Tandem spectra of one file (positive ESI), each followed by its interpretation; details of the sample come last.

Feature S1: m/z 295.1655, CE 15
85.028	2	C4H5O2+
91.054	3	C7H7+
119.049	2	C8H7O+
121.029	23	C7H5O2+
149.096	2	C10H13O+
169.134	2	C9H17N2O+
228.019	1
253.021	3
253.038	8
254.010	2
271.032	2
271.049	5
272.009	2
295.165	100	C15H23N2O4+ (precursor)
Assignment: Likely formula C15H22N2O4 ([M+H]+, ion C15H23N2O4+).

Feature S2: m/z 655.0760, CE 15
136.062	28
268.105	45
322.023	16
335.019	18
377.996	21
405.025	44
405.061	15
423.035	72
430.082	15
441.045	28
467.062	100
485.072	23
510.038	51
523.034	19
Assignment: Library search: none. No formula scored well. Mass differences fit C5H8O4 to 523.034. Small ions: 136.062 C5H6N5+. Commonly read as 136.062 (protonated adenine), though other structures fit.

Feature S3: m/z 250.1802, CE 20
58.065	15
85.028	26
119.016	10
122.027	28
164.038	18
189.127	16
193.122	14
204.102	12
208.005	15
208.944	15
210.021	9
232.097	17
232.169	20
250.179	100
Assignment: The ion is C15H24NO2+.

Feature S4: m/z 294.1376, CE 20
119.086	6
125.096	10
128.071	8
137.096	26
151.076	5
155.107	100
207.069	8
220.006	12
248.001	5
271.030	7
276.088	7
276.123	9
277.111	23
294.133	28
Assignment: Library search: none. Formula candidates: C12H24NO5S+ 0.83. If C12H24NO5S+: peaks explained: 277.111 C12H21O5S+, 207.069 C8H15O4S+, 155.107 C9H15O2+, 151.076 C9H11O2+, 137.096 C9H13O+, 128.071 C6H10NO2+, 125.096 C8H13O+, 119.086 C9H11+. Mass differences fit NH3 to 277.111.

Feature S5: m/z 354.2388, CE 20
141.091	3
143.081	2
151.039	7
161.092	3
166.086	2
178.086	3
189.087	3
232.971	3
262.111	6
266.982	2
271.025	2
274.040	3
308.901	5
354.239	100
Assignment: The ion is C18H32N3O4+. This scan alone may not settle the call.

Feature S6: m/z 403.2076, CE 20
83.062	2
137.060	6	C8H9O2+
189.007	4
190.964	2
193.086	4
209.165	10	C12H21N2O+
215.022	3
227.092	4
227.127	3
227.140	13	C11H19N2O3+
227.176	100	C12H23N2O2+
244.980	3
262.990	5
403.208	100	C18H31N2O8+ (precursor)
Assignment: Ion formula probably C18H31N2O8+.

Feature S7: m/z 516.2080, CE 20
83.021	3
178.227	3
296.022	5
305.157	7
306.161	15
337.371	3
339.082	6
340.176	100	C17H26NO6+
345.965	5
436.018	7
437.020	3
454.302	2
472.315	11
516.207	35	C23H34NO12+ (precursor)
Assignment: Likely formula C23H33NO12 ([M+H]+, ion C23H34NO12+). This scan alone may not settle the call.
Ranked candidates for C23H33NO12 [M+H]+: 0.11 COc1cc(CCC(=O)OC(CC(=O)[O-])C[N+](C)(C)C)ccc1OC1OC(C(=O)O)C(O)C(O)C1O (in silico); 0.89 other

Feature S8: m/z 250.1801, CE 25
81.070	16	C6H9+
84.044	73	C4H6NO+
85.028	79	C4H5O2+
85.048	32
91.054	57	C7H7+
92.058	23
102.055	24	C4H8NO2+
121.101	24	C9H13+
123.080	28	C8H11O+
130.050	100
131.053	75
132.054	56
151.075	38	C9H11O2+ loss of C6H13N
250.180	17	C15H24NO2+ (precursor)
Assignment: Ion formula probably C15H24NO2+. This scan alone may not settle the call.

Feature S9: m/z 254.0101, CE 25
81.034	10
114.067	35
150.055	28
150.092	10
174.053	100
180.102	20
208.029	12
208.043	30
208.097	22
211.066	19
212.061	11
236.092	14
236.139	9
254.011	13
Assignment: The ion is C8H9NNaO5S+. This scan alone may not settle the call.

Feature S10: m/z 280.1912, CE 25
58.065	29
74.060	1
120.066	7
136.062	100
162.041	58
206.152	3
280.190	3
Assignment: Ion formula probably C16H26NO3+. This scan alone may not settle the call. Some main peaks are unassigned, so the spectrum may be mixed.

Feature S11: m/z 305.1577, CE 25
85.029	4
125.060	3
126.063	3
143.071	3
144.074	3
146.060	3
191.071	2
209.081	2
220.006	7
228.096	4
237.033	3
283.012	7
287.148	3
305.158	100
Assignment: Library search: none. No formula scored well. Mass differences fit H2O to 287.148. Small ions: 125.060 C7H9O2+, 85.029 C4H5O2+.

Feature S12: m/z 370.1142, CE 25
177.055	11	C10H9O3+
178.058	21
194.081	100	C10H12NO3+
194.118	5	C11H16NO2+
194.155	11
200.015	4
206.011	5
208.007	29
226.018	5
244.980	4
273.043	7
288.005	5
290.061	4
306.016	5
Assignment: Likely formula C16H19NO9 ([M+H]+, ion C16H20NO9+). This scan alone may not settle the call.

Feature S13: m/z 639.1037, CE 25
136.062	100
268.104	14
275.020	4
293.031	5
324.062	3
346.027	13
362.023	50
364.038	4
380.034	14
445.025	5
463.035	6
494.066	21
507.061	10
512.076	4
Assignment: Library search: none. No formula scored well. Mass differences fit C5H8O4 to 507.061. Small ions: 136.062 C5H6N5+. Commonly read as 136.062 (protonated adenine), though other structures fit.

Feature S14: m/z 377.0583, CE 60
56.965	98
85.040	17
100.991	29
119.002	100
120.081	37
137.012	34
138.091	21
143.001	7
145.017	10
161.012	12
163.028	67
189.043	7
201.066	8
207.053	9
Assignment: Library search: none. No formula scored well. Small ions: 138.091 C8H12NO+, 120.081 C8H10N+, 85.040 C3H5N2O+. Commonly read as 120.081 (phenylalanine immonium), though other structures fit.

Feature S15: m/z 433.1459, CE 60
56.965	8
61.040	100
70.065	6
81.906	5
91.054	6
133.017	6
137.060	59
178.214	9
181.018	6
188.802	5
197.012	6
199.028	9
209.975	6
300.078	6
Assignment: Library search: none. No formula scored well. Small ions: 91.054 C7H7+, 70.065 C4H8N+.

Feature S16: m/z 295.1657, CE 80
55.054	100	C4H7+
56.965	34
59.049	18	C3H7O+
65.039	66	C5H5+
79.054	15	C6H7+
80.049	16	C5H6N+
91.054	32	C7H7+
95.061	34	C5H7N2+
107.060	21	C6H7N2+
116.966	20
121.028	14	C7H5O2+
121.076	14	C7H9N2+
132.068	24	C8H8N2+•
133.076	19	C8H9N2+
Assignment: Likely formula C15H22N2O4 ([M+H]+, ion C15H23N2O4+). This scan alone may not settle the call.

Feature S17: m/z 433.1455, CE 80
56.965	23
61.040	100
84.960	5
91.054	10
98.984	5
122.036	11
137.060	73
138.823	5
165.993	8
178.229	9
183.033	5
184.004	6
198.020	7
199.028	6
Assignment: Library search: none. No formula scored well. Small ions: 137.060 C8H9O2+, 91.054 C7H7+.

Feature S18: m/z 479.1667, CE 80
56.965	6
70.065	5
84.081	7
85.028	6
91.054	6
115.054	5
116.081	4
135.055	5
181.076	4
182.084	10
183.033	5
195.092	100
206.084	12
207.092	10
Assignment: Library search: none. Formula candidates: C22H27N2O10+ 0.56. Top candidate: [M+H]+ of C22H26N2O10. If C22H27N2O10+: main product ions: 207.092 C14H11N2+, 195.092 C13H11N2+, 135.055 C7H7N2O+, 115.054 C9H7+, 91.054 C7H7+, 85.028 C4H5O2+, 84.081 C5H10N+, 70.065 C4H8N+.

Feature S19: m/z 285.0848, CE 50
56.050	22	C3H6N+
74.024	23	C2H4NO2+
84.081	63	C5H10N+
85.028	15	C4H5O2+
91.054	73	C7H7+
92.058	53
95.049	14	C6H7O+
118.065	15	C8H8N+
130.065	18	C9H8N+
145.084	24
162.091	15	C10H12NO+
164.070	17	C9H10NO2+
175.095	28
195.092	100
Assignment: Likely formula C13H14N2O4 ([M+Na]+, ion C13H14N2NaO4+). This scan alone may not settle the call.

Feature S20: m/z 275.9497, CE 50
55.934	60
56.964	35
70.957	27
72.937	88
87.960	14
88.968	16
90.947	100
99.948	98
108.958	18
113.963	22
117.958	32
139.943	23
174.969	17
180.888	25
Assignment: Likely inorganic or metal-containing ion.

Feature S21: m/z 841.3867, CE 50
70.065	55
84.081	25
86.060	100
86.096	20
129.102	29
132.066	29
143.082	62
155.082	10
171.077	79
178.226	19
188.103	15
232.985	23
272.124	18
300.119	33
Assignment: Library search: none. No formula scored well. Small ions: 171.077 C7H11N2O3+, 155.082 C7H11N2O2+, 143.082 C6H11N2O2+, 132.066 C5H10NO3+, 129.102 C6H13N2O+, 86.096 C5H12N+, 86.060 C4H8NO+, 84.081 C5H10N+, 70.065 C4H8N+. Commonly read as 86.096 (leucine or isoleucine immonium), 84.081 (lysine or pipecolate immonium), 70.065 (proline immonium), though other structures fit.

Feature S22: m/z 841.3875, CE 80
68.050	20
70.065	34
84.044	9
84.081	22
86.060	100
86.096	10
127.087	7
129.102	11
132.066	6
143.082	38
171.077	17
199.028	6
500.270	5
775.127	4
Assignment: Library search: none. No formula scored well. Small ions: 171.077 C7H11N2O3+, 143.082 C6H11N2O2+, 132.066 C5H10NO3+, 129.102 C6H13N2O+, 127.087 C6H11N2O+, 86.096 C5H12N+, 86.060 C4H8NO+, 84.081 C5H10N+, 84.044 C4H6NO+, 70.065 C4H8N+, 68.050 C4H6N+. Commonly read as 84.081 (lysine or pipecolate immonium), 70.065 (proline immonium), though other structures fit.

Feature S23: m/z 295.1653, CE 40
55.054	33	C4H7+
91.054	22	C7H7+
95.061	14	C5H7N2+
101.060	27	C5H9O2+
121.029	39	C7H5O2+
130.050	11	C5H8NO3+
133.076	28	C8H9N2+
177.102	11	C10H13N2O+
185.048	9
195.113	100	C10H15N2O2+
216.113	17
238.015	11
253.039	15
295.165	50	C15H23N2O4+ (precursor)
Assignment: Ion formula probably C15H23N2O4+.

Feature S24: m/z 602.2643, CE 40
122.027	38	C3H8NO2S+
178.228	17
237.164	33	C18H21+
239.059	34	C8H15O6S+
244.979	19
255.175	100	C18H23O+
257.070	75	C8H17O7S+
262.990	34
275.081	13	C8H19O8S+
283.170	33	C19H23O2+
301.180	11	C19H25O3+
327.076	12	C11H19O9S+
333.152	14	C19H25O3S+
427.075	13
Assignment: Ion formula probably C28H44NO11S+. This scan alone may not settle the call.

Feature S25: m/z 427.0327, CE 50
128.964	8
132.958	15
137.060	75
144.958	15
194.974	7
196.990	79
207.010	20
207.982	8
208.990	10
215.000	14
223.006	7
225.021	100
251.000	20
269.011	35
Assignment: Likely iron adduct ion: FeC16H19O10+.

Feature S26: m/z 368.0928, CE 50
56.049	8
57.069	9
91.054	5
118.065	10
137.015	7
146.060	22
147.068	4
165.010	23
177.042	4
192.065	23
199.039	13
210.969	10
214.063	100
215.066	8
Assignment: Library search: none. No formula scored well. Small ions: 146.060 C9H8NO+, 118.065 C8H8N+, 57.069 C4H9+, 56.049 C3H6N+.

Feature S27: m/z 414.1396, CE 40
72.081	7
84.960	4
85.028	7	C4H5O2+
114.066	6
136.062	9
137.065	8
149.023	10	C8H5O3+
149.060	4
162.041	9
163.039	11	C9H7O3+
177.055	100	C10H9O3+
238.017	4
238.108	9	C12H16NO4+
269.034	6
Assignment: Ion formula probably C18H24NO10+.

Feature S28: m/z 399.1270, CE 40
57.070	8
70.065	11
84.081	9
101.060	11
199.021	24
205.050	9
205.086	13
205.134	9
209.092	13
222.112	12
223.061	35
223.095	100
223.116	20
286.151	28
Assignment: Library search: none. No formula scored well. Mass differences fit C6H8O6 to 223.095. Small ions: 101.060 C5H9O2+, 84.081 C5H10N+, 70.065 C4H8N+, 57.070 C4H9+.

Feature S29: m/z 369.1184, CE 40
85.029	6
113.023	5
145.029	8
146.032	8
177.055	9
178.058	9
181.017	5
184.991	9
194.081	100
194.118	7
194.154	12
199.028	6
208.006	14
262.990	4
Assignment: The ion is C17H21O9+. This scan alone may not settle the call. Some main peaks are unassigned, so the spectrum may be mixed.

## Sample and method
Species named by the depositors: Homo sapiens
Study: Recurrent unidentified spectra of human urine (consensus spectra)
